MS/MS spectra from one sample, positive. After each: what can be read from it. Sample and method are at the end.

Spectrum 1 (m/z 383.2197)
81.070 5.7 = C6H9+
91.054 6.4 = C7H7+
95.086 5.2 = C7H11+
107.086 5.7 = C8H11+
109.102 7.0 = C8H13+
119.086 5.3 = C9H11+
121.101 5.5 = C9H13+
299.162 22.6 = C17H24NaO3+ (C5H8O lost)
347.256 52.3
383.220 100.0 = C22H32NaO4+ precursor
ID: Best ion formula, uncertain: C22H32NaO4+. Estimated probability 0.86. Retention time: 10.5 min.

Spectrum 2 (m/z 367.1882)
85.101 6.2 = C6H13+
89.060 32.0
90.063 7.1
109.101 4.6 = C8H13+
133.086 9.7
134.089 4.8
195.123 6.4
219.140 5.7
350.299 14.9
367.188 100.0 = C21H28NaO4+ precursor
ID: Best ion formula, uncertain: C21H28NaO4+. Estimated probability 0.87. Retention time: 10.6 min.

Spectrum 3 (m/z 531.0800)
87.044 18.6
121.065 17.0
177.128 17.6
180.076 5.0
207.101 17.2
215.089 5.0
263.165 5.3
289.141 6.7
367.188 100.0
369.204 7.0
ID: Fragments with one fitting formula: 121.065 C8H9O+, 87.044 C4H7O2+. Retention time: 10.7 min.

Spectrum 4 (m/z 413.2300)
245.081 2.2
261.110 3.1
273.110 28.9 = C14H18NaO4+
289.105 20.9 = C14H18NaO5+
304.128 10.6 = C15H21NaO5+•
366.180 2.8
381.204 97.3 = C22H30NaO4+ (CH4O lost)
383.219 2.8
413.229 100.0 = C23H34NaO5+ precursor
ID: C23H34NaO5+; most likely C23H34O5 as [M+Na]+. No structure assigned. Estimated probability 0.87. Retention time: 10.7 min.

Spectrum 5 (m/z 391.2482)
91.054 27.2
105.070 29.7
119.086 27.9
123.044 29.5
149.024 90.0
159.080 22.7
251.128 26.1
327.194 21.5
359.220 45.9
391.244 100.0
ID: Fragments with one fitting formula: 123.044 C7H7O2+, 119.086 C9H11+, 105.070 C8H9+, 91.054 C7H7+. Commonly read as 91.054 (benzyl or tropylium), though other structures fit. Retention time: 10.8 min.

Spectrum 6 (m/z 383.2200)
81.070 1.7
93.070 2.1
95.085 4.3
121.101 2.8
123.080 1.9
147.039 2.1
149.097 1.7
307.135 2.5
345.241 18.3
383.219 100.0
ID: Best ion formula, uncertain: C22H32NaO4+. Retention time: 10.9 min.

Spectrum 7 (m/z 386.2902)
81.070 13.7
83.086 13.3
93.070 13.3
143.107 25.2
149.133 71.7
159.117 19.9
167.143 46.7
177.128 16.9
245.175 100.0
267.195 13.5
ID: Ranked ion formulas (unconfirmed): C21H40NO5+ (97% of fragment height). Under C21H40NO5+: peaks explained: 267.195 C16H27O3+, 245.175 C13H25O4+, 177.128 C12H17O+, 167.143 C11H19O+, 159.117 C12H15+, 149.133 C11H17+, 143.107 C8H15O2+, 93.070 C7H9+, 83.086 C6H11+, 81.070 C6H9+. Retention time: 10.9 min.

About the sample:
Organism or sample type: Pseudo-nitzschia hasleana
Instrument: Q-Exactive
Extract: filtered (DOM)
Material: culture dissolved organic matter
Title: Pseudonitzschia Metabolomes
Tags: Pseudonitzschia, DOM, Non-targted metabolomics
